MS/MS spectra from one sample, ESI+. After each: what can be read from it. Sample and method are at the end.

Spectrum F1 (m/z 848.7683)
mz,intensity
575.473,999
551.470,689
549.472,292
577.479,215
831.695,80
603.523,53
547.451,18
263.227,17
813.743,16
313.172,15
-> Tentative composition C53H102NO6+. Eluted at 1667 s.

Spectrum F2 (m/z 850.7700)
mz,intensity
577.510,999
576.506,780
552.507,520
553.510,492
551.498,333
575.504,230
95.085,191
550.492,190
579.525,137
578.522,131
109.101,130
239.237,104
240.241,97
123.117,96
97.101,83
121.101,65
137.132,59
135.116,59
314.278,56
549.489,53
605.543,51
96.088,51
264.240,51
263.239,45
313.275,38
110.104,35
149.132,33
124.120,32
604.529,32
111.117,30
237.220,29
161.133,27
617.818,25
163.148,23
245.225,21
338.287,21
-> Low-mass fragments fit 137.132 C10H17+, 135.116 C10H15+, 123.117 C9H15+, 121.101 C9H13+, 109.101 C8H13+, 97.101 C7H13+, 95.085 C7H11+. Eluted at 1667 s.

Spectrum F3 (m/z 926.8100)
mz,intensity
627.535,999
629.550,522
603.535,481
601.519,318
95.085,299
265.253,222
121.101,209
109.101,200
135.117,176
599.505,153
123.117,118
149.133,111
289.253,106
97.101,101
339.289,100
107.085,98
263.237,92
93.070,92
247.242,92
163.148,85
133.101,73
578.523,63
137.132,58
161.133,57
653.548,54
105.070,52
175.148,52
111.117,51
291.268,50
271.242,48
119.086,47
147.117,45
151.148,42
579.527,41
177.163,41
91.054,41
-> Tentative composition C59H108NO6+. Eluted at 1668 s.
Peak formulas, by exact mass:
  653.548 C43H73O4+
  629.550 C41H73O4+
  627.535 C41H71O4+
  603.535 C39H71O4+
  601.519 C39H69O4+
  599.505 C39H67O4+
  339.289 C21H39O3+
  291.268 C20H35O+
  289.253 C20H33O+
  271.242 C20H31+
  265.253 C18H33O+
  263.237 C18H31O+
  247.242 C18H31+
  177.163 C13H21+
  175.148 C13H19+
  163.148 C12H19+
  161.133 C12H17+
  151.148 C11H19+
  149.133 C11H17+
  147.117 C11H15+
  137.132 C10H17+
  135.117 C10H15+
  133.101 C10H13+
  123.117 C9H15+
  121.101 C9H13+
  119.086 C9H11+
  111.117 C8H15+
  109.101 C8H13+
  107.085 C8H11+
  105.070 C8H9+
  97.101 C7H13+
  95.085 C7H11+
  93.070 C7H9+
  91.054 C7H7+

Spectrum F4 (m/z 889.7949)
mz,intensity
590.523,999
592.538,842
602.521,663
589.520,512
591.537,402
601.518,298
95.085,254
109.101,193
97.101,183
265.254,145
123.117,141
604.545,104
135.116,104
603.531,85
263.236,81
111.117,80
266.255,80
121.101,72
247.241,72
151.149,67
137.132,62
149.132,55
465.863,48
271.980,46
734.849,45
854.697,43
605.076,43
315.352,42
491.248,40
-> Tentative composition C55H105N2O6+. Another ion of the same compound would help confirm this. Eluted at 1669 s.
Peak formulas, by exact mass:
  603.531 C34H71N2O6+
  601.518 C39H69O4+
  591.537 C38H71O4+
  589.520 C38H69O4+
  265.254 C18H33O+
  263.236 C18H31O+
  247.241 C18H31+
  151.149 C11H19+
  149.132 C11H17+
  137.132 C10H17+
  135.116 C10H15+
  123.117 C9H15+
  121.101 C9H13+
  111.117 C8H15+
  109.101 C8H13+
  97.101 C7H13+
  95.085 C7H11+

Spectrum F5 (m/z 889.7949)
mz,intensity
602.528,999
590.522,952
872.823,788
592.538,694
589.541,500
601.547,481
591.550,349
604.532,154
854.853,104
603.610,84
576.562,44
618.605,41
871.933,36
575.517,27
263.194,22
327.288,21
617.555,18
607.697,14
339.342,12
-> Tentative composition C55H105N2O6+. Another ion of the same compound would help confirm this. Eluted at 1669 s.

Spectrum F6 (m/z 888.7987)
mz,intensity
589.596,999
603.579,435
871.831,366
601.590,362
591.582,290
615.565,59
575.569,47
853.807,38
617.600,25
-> Ion formula C56H106NO6+; adduct and structure open. A better scan would help confirm this. Eluted at 1673 s.

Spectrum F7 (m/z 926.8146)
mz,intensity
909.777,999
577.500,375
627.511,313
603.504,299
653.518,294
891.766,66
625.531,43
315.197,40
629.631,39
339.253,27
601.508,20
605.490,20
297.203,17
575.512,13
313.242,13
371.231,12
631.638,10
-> Tentative composition C59H108NO6+. Eluted at 1677 s.

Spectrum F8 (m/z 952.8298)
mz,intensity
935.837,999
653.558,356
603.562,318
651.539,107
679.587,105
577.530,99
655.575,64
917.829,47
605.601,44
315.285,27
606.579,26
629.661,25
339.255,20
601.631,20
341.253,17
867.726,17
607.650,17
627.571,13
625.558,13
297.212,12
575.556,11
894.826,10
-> Tentative composition C61H110NO6+. Eluted at 1678 s.

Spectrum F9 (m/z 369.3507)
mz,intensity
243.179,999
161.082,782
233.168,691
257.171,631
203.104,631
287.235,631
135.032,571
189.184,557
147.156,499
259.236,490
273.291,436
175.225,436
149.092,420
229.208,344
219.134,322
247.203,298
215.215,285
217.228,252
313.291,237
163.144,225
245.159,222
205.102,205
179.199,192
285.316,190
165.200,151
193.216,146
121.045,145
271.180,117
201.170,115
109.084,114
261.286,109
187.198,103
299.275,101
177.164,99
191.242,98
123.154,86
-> Ion formula C27H45+; adduct and structure open. A better scan would help confirm this. Some main peaks are unassigned, so the spectrum may be mixed. Eluted at 1683 s.

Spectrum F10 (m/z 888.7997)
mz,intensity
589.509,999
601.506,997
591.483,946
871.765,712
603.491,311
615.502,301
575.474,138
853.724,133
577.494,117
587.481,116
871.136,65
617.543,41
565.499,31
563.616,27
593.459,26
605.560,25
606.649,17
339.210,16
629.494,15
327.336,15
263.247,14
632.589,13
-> Ion formula C56H106NO6+; adduct and structure open. Eluted at 1684 s.

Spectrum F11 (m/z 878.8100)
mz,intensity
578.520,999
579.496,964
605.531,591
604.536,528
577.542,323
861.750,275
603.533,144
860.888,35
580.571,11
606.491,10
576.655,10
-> Tentative composition C55H106NO6+. The selected precursor is its M+2 isotope peak. Eluted at 1685 s.

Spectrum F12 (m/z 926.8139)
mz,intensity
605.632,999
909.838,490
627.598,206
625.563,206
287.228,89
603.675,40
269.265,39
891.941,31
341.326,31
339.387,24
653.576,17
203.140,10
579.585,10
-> Tentative composition C59H108NO6+. A better scan would help confirm this. Eluted at 1687 s.

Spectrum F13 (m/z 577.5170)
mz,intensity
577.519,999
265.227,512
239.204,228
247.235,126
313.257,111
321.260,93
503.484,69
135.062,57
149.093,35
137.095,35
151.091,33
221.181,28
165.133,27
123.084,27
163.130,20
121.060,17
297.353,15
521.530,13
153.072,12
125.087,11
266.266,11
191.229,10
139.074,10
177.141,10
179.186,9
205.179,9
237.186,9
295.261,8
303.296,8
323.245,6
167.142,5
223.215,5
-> Ion formula C37H69O4+; adduct and structure open. A better scan would help confirm this. Eluted at 1687 s.

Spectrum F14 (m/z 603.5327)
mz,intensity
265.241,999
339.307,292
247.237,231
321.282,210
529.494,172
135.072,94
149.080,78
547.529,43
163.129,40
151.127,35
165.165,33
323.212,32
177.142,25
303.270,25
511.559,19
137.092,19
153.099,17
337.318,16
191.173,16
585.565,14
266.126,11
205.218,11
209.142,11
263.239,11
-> Ion formula C39H71O4+; adduct and structure open. A better scan would help confirm this. Eluted at 1688 s.

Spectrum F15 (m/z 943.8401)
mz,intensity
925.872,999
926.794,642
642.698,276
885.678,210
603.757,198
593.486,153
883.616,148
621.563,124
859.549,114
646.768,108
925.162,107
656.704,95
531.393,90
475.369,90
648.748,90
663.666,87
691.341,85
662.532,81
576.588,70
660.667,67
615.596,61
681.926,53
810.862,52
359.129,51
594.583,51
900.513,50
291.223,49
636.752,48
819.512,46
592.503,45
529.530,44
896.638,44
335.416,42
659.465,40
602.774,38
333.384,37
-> Tentative composition C59H111N2O6+. Another ion of the same compound would help confirm this. Some main peaks are unassigned, so the spectrum may be mixed. Eluted at 1689 s.

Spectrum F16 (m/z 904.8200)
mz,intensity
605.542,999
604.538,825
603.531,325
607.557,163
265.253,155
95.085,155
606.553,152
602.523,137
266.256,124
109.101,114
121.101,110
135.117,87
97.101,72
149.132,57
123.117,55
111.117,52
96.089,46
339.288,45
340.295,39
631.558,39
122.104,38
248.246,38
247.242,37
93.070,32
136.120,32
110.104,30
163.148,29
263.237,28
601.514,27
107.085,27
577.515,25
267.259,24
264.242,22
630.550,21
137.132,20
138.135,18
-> Tentative composition C57H108NO6+. The selected precursor is its M+2 isotope peak. Eluted at 1690 s.

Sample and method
Acquired on: LTQ Velos ETD
Run type: pooled QC
Method: LC-MS/MS lipidomics, positive mode
Title: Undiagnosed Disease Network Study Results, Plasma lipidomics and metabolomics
